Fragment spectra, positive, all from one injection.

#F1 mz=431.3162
+++ (over 20%): 253.1950 [C19H25+ (C8H18O4 lost)]; 271.2053 [C19H27O+ (C8H16O3 lost)]; 289.2160 [C19H29O2+ (C8H14O2 lost)] | ++ (5 to 20%): 85.0652 [C5H9O+]; 171.1164 [C13H15+]; 336.8979; 336.9336; 431.3154 [precursor] | + (up to 5%): 61.0679; 95.0473; 126.9097; 141.0912 [C8H13O2+]; 180.9808; 273.2177
Identity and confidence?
Ion C27H43O4+, likely [M+H]+ of C27H42O4; structure open. (p = 0.88). Observed at 348 s.
Structure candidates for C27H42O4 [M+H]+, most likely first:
- 10% 1beta-Hydroxycrabbogenin, C=C1CCC2(OC1)OC1CC3C4CCC5CC(O)CC(O)C5(C)C4CCC3(C)C1C2C
- 3% CC1C2C(CC3C4CCC5CC(O)CCC5(C)C4C=CC32C)OC12CCC(C)(O)CO2
- 87% not listed

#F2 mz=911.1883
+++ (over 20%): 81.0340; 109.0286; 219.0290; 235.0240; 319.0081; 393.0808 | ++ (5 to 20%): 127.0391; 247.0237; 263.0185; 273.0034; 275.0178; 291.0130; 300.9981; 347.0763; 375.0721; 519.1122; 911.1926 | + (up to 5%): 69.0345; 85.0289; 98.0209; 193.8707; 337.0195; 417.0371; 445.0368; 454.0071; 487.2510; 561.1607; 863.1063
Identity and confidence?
Small ions: 127.0391 C6H7O3+, 109.0286 C6H5O2+, 81.0340 C5H5O+. Observed at 349 s.

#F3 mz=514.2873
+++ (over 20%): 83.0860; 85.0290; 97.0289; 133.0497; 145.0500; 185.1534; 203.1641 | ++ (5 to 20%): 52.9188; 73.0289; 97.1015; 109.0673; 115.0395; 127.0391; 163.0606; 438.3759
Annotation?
Small ions: 127.0391 C6H7O3+, 115.0395 C5H7O3+, 97.1015 C7H13+, 97.0289 C5H5O2+, 85.0290 C4H5O2+, 83.0860 C6H11+, 73.0289 C3H5O2+. Tentative formulas, best first: C22H44NO12+ (89% of fragment height). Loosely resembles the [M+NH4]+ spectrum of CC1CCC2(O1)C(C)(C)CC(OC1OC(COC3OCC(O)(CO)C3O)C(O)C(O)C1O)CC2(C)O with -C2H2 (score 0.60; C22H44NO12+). Observed at 350 s.

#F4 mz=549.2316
+++ (over 20%): 549.2294 [precursor] | ++ (5 to 20%): 205.0467 [C9H10NaO4+]; 266.0763 [C11H15NaO6+•]; 336.9106 | + (up to 5%): 141.9134; 199.7903; 336.8699; 380.7138
What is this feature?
Best ion formula, uncertain: C26H38NaO11+. A better scan would help confirm this. (p = 0.83). Observed at 350 s.
Structure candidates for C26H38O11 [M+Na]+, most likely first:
- 19% C=CC(C)(O)CCC=C(C)C(=O)OCC1CCC2C(C=O)=COC(OC3OC(CO)C(O)C(O)C3O)C12
- 5% CC(=CCO)CCC=C(C)C(=O)OC1CC(C)C2C(OC3OC(CO)C(O)C(O)C3O)OC=C(C=O)C12
- 76% not listed

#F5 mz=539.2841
+++ (over 20%): 539.2828 [precursor] | ++ (5 to 20%): 377.2303 [C20H34NaO5+ (C6H10O5 lost)]; 495.2916 [C25H44NaO8+ (CO2 lost)] | + (up to 5%): 117.1336; 154.1132; 315.2290 [C19H32NaO2+]; 336.8941; 336.9309; 359.2191 [C20H32NaO4+ (C6H12O6 lost)]; 366.8651; 517.7628; 537.7767
Annotation?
Best ion formula, uncertain: C26H44NaO10+. (p = 0.66). Observed at 353 s.

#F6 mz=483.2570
+++ (over 20%): 247.1302 [C13H20NaO3+]; 321.2034 [C17H30NaO4+ (C6H10O5 lost)]; 483.2565 [precursor] | ++ (5 to 20%): 217.1590 [C15H21O+]; 235.1688 [C15H23O2+] | + (up to 5%): 185.0419; 264.2386
Which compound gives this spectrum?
Best ion formula, uncertain: C23H40NaO9+. This ion alone may not settle the call. (p = 0.57). Observed at 358 s.

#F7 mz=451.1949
+++ (over 20%): 451.1935 [precursor] | ++ (5 to 20%): 185.0421 [C6H10NaO5+]; 288.1329 [C15H21NaO4+•]; 289.1408 [C15H22NaO4+ (C6H10O5 lost)] | + (up to 5%): 215.0676 [C11H12NaO3+]; 420.1760 [C20H29NaO8+•]; 421.1843 [C20H30NaO8+ (CH2O lost)]
What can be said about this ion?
[M+Na]+ of C21H32O9; a weak lead is CCCCOCC=Cc1cc(OC)c(OC2OC(CO)C(O)C(O)C2O)c(OC)c1 or something close to it. (p = 0.65). Observed at 366 s.
Structure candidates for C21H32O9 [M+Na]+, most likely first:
- 65% CCCCOCC=Cc1cc(OC)c(OC2OC(CO)C(O)C(O)C2O)c(OC)c1
- 35% not listed

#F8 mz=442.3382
+++ (over 20%): 59.0499 [C3H7O+]; 117.0912 [C6H13O2+]; 175.1328 [C9H19O3+] | ++ (5 to 20%): 57.0343 [C3H5O+]; 233.1742 [C12H25O4+] | + (up to 5%): 115.0760; 425.3107 [C21H45O8+ (NH3 lost)]
Identity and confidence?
Likely PPG (7), CC(O)COC(C)COC(C)COC(C)COC(C)COC(C)COC(C)CO (C21H44O8, [M+NH4]+). (p = 0.86). Observed at 369 s.
Structure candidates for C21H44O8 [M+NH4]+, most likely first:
- 86% PPG (7), CC(O)COC(C)COC(C)COC(C)COC(C)COC(C)COC(C)CO
- 3% CC(O)COCC(C)OCC(C)OCC(C)OCC(C)OCC(C)OCC(C)O
- 11% not listed

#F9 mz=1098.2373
+++ (over 20%): 109.0285 [C6H5O2+]; 235.0236 [C11H7O6+]; 291.0131 [C13H7O8+]; 319.0085; 375.0714 [C18H15O9+]; 393.0815 [C18H17O10+]; 837.1124 [C38H29O22+]; 893.1760 [C42H37O22+]; 911.1861 [C42H39O23+ (C7H9NO5 lost)] | ++ (5 to 20%): 81.0341 [C5H5O+]; 219.0288 [C11H7O5+]; 245.0073; 263.0199 [C12H7O7+]; 273.0032; 275.0186 [C13H7O7+]; 300.9980; 445.0410 [C20H13O12+]; 501.1002; 519.1129 [C24H23O13+] | + (up to 5%): 127.0389; 247.0224; 309.0244; 347.0755 [C17H15O8+]; 427.0330; 836.9541; 1004.3686
Which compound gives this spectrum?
Best ion formula, uncertain: C49H48NO28+. (p = 0.53). Observed at 371 s.

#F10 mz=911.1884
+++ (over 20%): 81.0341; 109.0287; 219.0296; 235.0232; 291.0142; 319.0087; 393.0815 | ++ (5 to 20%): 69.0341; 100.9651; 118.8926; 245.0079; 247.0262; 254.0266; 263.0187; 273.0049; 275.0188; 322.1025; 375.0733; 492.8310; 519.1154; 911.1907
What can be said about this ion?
Small ions: 109.0287 C6H5O2+, 81.0341 C5H5O+, 69.0341 C4H5O+. Observed at 372 s.

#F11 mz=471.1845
+++ (over 20%): 281.0990 [C12H18NaO6+ (C8H14O5 lost)]; 471.1832 [precursor] | ++ (5 to 20%): 195.0628 [C8H12NaO4+]; 213.0728 [C8H14NaO5+]; 299.1099 [C12H20NaO7+ (C8H12O4 lost)]; 336.9368; 367.1350 [C16H24NaO8+ (C4H8O3 lost)]; 385.1449 | + (up to 5%): 90.9251; 133.8502; 167.9371; 296.8699; 336.8994
What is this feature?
Likely CC(O)CC(=O)OC(C)CC(=O)OC(C)CC(=O)OC(C)CC(=O)OC(C)CC(=O)O (C20H32O11, [M+Na]+). Class: Carboxylic acids and derivatives. (p = 0.77). Observed at 378 s.
Structure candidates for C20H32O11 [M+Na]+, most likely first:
- 77% CC(O)CC(=O)OC(C)CC(=O)OC(C)CC(=O)OC(C)CC(=O)OC(C)CC(=O)O
- 23% not listed

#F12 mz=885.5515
+++ (over 20%): 547.2338 [C33H31N4O4+]; 606.2468 [C35H34N4O6+•]; 607.2546 [C35H35N4O6+] | ++ (5 to 20%): 579.2606 [C34H35N4O5+]; 857.5579 [C54H73N4O5+ (CO lost)]; 885.5513 [precursor]
What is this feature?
[M+H]+ of C55H72N4O6; a weak lead is Pheophytin-b, C=Cc1c(C)c2cc3nc(c4c5[nH]c(cc6nc(cc1[nH]2)C(C=O)=C6CC)c(C)c5C(=O)C4C(=O)OC)C(CCC(=O)OCC=C(C)CCCC(C)CCCC(C)CCCC(C)C)C3C or something close to it. (p = 0.67). Observed at 450 s.
Structure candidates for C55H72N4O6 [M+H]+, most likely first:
- 67% Pheophytin-b, C=Cc1c(C)c2cc3nc(c4c5[nH]c(cc6nc(cc1[nH]2)C(C=O)=C6CC)c(C)c5C(=O)C4C(=O)OC)C(CCC(=O)OCC=C(C)CCCC(C)CCCC(C)CCCC(C)C)C3C
- 33% not listed

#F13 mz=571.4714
+++ (over 20%): 69.0706 [C5H9+]; 81.0704 [C6H9+]; 83.0861 [C6H11+]; 93.0703 [C7H9+]; 95.0860 [C7H11+]; 97.1016 [C7H13+]; 121.1013 [C9H13+]; 571.4720 [precursor] | ++ (5 to 20%): 55.0550 [C4H7+]; 57.0706 [C4H9+]; 67.0549 [C5H7+]; 71.0862 [C5H11+]; 79.0547 [C6H7+]; 85.1017 [C6H13+]; 91.0546 [C7H7+]; 105.0701 [C8H9+]; 107.0858 [C8H11+]; 109.1015 [C8H13+]; 111.1171 [C8H15+]; 119.0857 [C9H11+]; 131.0856 [C10H11+]; 133.1013 [C10H13+]; 135.1169 [C10H15+]; 147.1168 [C11H15+]; 149.1322 [C11H17+]; 159.1168 [C12H15+]; 161.1322 [C12H17+]; 261.2212 [C18H29O+]
Annotation?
Best ion formula, uncertain: C37H63O4+. Observed at 465 s.

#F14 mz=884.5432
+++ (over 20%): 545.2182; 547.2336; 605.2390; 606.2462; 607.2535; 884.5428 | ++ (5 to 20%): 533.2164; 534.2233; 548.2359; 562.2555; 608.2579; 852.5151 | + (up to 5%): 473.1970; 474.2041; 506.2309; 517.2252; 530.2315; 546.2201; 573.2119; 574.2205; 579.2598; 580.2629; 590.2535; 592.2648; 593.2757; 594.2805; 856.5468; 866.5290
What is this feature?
Best ion formula, uncertain: C55H71N4O6+. What was isolated is the M+1 isotope of that ion. (p = 0.66). Observed at 479 s.

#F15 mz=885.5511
+++ (over 20%): 547.2336 [C33H31N4O4+]; 606.2466 [C35H34N4O6+•]; 607.2544 [C35H35N4O6+] | ++ (5 to 20%): 579.2598 [C34H35N4O5+]; 857.5563 [C54H73N4O5+ (CO lost)]; 885.5514 [precursor]
Identity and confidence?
[M+H]+ of C55H72N4O6; a weak lead is Pheophytin-b, C=Cc1c(C)c2cc3nc(c4c5[nH]c(cc6nc(cc1[nH]2)C(C=O)=C6CC)c(C)c5C(=O)C4C(=O)OC)C(CCC(=O)OCC=C(C)CCCC(C)CCCC(C)CCCC(C)C)C3C or something close to it. (p = 0.67). Observed at 480 s.
Structure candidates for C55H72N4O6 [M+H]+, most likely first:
- 67% Pheophytin-b, C=Cc1c(C)c2cc3nc(c4c5[nH]c(cc6nc(cc1[nH]2)C(C=O)=C6CC)c(C)c5C(=O)C4C(=O)OC)C(CCC(=O)OCC=C(C)CCCC(C)CCCC(C)CCCC(C)C)C3C
- 33% not listed

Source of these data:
Sample origin: Euphorbia
Instrument: Orbitrap Fusion
Study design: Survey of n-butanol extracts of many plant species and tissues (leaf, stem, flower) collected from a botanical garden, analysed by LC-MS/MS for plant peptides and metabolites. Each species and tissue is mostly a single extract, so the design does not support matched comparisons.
Setting: botanical garden, adult live plants
Material: leaf
Title: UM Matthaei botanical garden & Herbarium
Keywords: Plant peptides
